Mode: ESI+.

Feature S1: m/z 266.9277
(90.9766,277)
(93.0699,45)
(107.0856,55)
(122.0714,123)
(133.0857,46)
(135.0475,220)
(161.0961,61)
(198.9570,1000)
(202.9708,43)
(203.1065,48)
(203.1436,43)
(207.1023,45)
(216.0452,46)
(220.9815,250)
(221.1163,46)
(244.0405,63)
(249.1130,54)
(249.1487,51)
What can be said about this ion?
Reads as inorganic or metal-containing ion. Elutes at 0.6 min.

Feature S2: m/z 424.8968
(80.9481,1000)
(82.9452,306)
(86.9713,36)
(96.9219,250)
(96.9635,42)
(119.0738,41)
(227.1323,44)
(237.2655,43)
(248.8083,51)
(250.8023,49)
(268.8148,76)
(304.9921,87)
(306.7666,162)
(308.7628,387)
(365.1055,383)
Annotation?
Reads as inorganic or metal-containing ion. Elutes at 0.6 min.

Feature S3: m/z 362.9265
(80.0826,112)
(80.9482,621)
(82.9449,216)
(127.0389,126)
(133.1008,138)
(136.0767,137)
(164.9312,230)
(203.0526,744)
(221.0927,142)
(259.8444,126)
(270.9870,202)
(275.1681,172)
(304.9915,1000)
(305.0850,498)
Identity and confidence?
Reads as inorganic or metal-containing ion. Elutes at 0.6 min.

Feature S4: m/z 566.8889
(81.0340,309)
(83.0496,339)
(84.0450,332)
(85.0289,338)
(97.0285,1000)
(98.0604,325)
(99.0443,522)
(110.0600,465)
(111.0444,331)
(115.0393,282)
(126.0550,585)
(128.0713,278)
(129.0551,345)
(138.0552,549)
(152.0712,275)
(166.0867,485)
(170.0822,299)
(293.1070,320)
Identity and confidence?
Reads as inorganic or metal-containing ion. This scan alone may not settle the call. Elutes at 0.6 min.

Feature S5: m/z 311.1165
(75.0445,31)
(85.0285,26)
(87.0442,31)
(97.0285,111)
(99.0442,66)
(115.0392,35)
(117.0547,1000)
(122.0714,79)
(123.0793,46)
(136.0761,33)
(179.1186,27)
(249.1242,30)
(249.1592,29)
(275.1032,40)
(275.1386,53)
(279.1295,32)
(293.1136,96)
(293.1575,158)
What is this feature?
Low-mass fragments fit 122.0714 C6H8N3+, 117.0547 C5H9O3+, 99.0442 C5H7O2+, 97.0285 C5H5O2+. Formula: undetermined. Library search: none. Elutes at 0.7 min.

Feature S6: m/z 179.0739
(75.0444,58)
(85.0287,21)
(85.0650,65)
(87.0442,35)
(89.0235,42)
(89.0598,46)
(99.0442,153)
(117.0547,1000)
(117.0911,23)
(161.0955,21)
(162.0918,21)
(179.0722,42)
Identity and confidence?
Likely formula C7H15O3S ([M]+, ion C7H15O3S+). Elutes at 0.7 min.
Assigned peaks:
  75.0444 = C3H7O2+
  85.0650 = C5H9O+ loss of C2H6O2S
  89.0235 = C3H5O3+ loss of C4H10S
  89.0598 = C4H9O2+ loss of C3H6OS
  99.0442 = C5H7O2+ loss of C2H8OS
  117.0547 = C5H9O3+ loss of C2H6S
  179.0722 = precursor
Ranked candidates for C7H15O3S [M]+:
  (4-carboxy-3-hydroxybutyl)-dimethylsulfanium, C[S+](C)CCC(O)CC(=O)O, p=0.41
  COC(=O)C(O)CC[S+](C)C (in silico), p=0.03
  other, p=0.56

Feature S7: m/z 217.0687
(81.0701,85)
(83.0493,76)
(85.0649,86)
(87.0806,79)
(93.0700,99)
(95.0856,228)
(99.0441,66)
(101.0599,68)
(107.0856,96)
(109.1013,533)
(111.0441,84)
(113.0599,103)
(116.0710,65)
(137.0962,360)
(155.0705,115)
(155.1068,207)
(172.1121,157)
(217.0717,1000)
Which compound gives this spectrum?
Ion formula probably C7H14NaO6+. This scan alone may not settle the call. Elutes at 0.7 min.

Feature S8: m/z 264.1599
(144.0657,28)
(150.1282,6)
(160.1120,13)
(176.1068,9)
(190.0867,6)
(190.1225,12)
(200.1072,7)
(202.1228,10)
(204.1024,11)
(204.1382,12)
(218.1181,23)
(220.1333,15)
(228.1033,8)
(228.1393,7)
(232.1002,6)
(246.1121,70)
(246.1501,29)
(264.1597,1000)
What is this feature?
Ion formula C15H22NO3+; adduct and structure open. Elutes at 0.7 min.
Assigned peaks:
  144.0657 = C6H10NO3+
  150.1282 = C10H16N+
  160.1120 = C11H14N+
  176.1068 = C11H14NO+ loss of C4H8O2
  190.0867 = C11H12NO2+ loss of C4H10O
  190.1225 = C12H16NO+ loss of C3H6O2
  200.1072 = C13H14NO+ loss of C2H8O2
  202.1228 = C13H16NO+ loss of C2H6O2
  204.1024 = C12H14NO2+ loss of C3H8O
  204.1382 = C13H18NO+ loss of C2H4O2
  218.1181 = C13H16NO2+ loss of C2H6O
  220.1333 = C13H18NO2+ loss of C2H4O
  228.1393 = C15H18NO+ loss of 2 H2O
  246.1501 = C15H20NO2+ loss of H2O
  264.1597 = precursor

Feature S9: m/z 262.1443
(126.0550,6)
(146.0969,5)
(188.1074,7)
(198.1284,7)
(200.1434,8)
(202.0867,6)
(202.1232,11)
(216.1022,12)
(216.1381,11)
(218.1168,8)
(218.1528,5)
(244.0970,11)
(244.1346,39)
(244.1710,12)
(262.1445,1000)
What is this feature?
Ion formula C15H20NO3+; adduct and structure open. Elutes at 0.7 min.

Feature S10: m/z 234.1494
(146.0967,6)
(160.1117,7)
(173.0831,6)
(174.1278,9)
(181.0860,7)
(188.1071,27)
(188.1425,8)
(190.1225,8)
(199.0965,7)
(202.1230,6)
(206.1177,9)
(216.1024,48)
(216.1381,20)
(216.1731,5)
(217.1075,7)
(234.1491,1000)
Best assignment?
Ion formula C14H20NO2+; adduct and structure open. Elutes at 0.7 min.
Assigned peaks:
  146.0967 = C10H12N+ loss of C4H8O2
  160.1117 = C11H14N+ loss of C3H6O2
  173.0831 = C11H11NO+•
  174.1278 = C12H16N+ loss of C2H4O2
  188.1071 = C12H14NO+ loss of C2H6O
  190.1225 = C12H16NO+ loss of C2H4O
  202.1230 = C13H16NO+ loss of CH4O
  206.1177 = C12H16NO2+ loss of C2H4
  216.1381 = C14H18NO+ loss of H2O
  234.1491 = precursor

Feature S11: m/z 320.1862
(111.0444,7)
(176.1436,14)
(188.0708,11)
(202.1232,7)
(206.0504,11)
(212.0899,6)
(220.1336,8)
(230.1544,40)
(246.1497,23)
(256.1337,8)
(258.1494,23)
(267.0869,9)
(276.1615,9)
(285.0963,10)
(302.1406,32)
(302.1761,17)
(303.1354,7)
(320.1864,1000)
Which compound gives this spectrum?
Ion formula probably C18H26NO4+. Elutes at 0.7 min.
Assigned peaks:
  111.0444 = C6H7O2+
  176.1436 = C12H18N+
  188.0708 = C11H10NO2+
  202.1232 = C13H16NO+
  220.1336 = C13H18NO2+
  230.1544 = C15H20NO+ loss of C3H6O3
  246.1497 = C15H20NO2+ loss of C3H6O2
  256.1337 = C16H18NO2+ loss of C2H8O2
  258.1494 = C16H20NO2+ loss of C2H6O2
  302.1761 = C18H24NO3+ loss of H2O
  320.1864 = precursor

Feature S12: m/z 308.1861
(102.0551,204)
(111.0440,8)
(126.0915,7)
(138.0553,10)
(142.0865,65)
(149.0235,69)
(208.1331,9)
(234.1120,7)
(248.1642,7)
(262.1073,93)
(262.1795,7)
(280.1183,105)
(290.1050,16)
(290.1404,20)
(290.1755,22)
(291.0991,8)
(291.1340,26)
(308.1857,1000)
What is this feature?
Likely formula C17H25NO4 ([M+H]+, ion C17H26NO4+). Elutes at 0.7 min.
Assigned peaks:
  102.0551 = C4H8NO2+
  138.0553 = C7H8NO2+
  142.0865 = C7H12NO2+
  149.0235 = C8H5O3+
  208.1331 = C12H18NO2+
  290.1755 = C17H24NO3+ loss of H2O
  308.1857 = precursor

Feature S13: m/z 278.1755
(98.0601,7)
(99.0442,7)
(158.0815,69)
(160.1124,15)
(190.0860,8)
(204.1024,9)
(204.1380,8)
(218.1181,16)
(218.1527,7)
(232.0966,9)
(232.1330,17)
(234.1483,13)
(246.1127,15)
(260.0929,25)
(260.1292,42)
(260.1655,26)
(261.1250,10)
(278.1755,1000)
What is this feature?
Ion formula probably C16H24NO3+. Elutes at 0.7 min.
Assigned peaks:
  98.0601 = C5H8NO+
  99.0442 = C5H7O2+
  158.0815 = C7H12NO3+
  160.1124 = C11H14N+
  190.0860 = C11H12NO2+ loss of C5H12O
  204.1024 = C12H14NO2+ loss of C4H10O
  204.1380 = C13H18NO+ loss of C3H6O2
  218.1181 = C13H16NO2+ loss of C3H8O
  232.1330 = C14H18NO2+ loss of C2H6O
  234.1483 = C14H20NO2+ loss of C2H4O
  260.1655 = C16H22NO2+ loss of H2O
  278.1755 = precursor

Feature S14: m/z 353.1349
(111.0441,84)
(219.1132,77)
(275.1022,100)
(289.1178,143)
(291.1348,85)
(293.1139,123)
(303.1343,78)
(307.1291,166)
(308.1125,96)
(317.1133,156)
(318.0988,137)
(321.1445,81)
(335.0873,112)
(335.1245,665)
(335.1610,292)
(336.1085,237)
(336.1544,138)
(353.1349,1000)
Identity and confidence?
Ion formula probably C16H21N2O7+. Elutes at 0.8 min.
Assigned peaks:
  111.0441 = C6H7O2+
  219.1132 = C12H15N2O2+
  275.1022 = C14H15N2O4+ loss of C2H6O3
  289.1178 = C15H17N2O4+ loss of CH2O2 + H2O
  291.1348 = C15H19N2O4+ loss of CH2O3
  293.1139 = C14H17N2O5+ loss of C2H4O2
  307.1291 = C15H19N2O5+ loss of CH2O2
  308.1125 = C15H18NO6+ loss of CH3NO
  317.1133 = C16H17N2O5+ loss of 2 H2O
  335.1245 = C16H19N2O6+ loss of H2O
  336.1085 = C16H18NO7+ loss of NH3
  353.1349 = precursor

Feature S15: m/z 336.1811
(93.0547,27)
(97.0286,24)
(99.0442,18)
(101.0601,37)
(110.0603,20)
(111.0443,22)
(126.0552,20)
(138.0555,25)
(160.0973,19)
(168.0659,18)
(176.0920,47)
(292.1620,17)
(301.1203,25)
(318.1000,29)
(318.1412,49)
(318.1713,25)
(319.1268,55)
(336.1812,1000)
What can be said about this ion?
Likely formula C18H25NO5 ([M+H]+, ion C18H26NO5+). This scan alone may not settle the call. Elutes at 0.8 min.
Assigned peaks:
  93.0547 = C3H9O3+
  97.0286 = C5H5O2+
  99.0442 = C5H7O2+
  101.0601 = C5H9O2+
  110.0603 = C6H8NO+
  111.0443 = C6H7O2+
  126.0552 = C6H8NO2+
  138.0555 = C7H8NO2+
  160.0973 = C7H14NO3+
  168.0659 = C8H10NO3+
  176.0920 = C7H14NO4+
  318.1713 = C18H24NO4+ loss of H2O
  336.1812 = precursor

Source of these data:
Source given for the study: environmental samples
Acquired on: Q Exactive
Study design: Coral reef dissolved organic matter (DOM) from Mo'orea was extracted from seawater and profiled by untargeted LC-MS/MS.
Setting: coral reef, Mo'orea
Material: seawater DOM (PPL extract)
Method: Q Exactive LC-MS/MS, PPL extract
Title: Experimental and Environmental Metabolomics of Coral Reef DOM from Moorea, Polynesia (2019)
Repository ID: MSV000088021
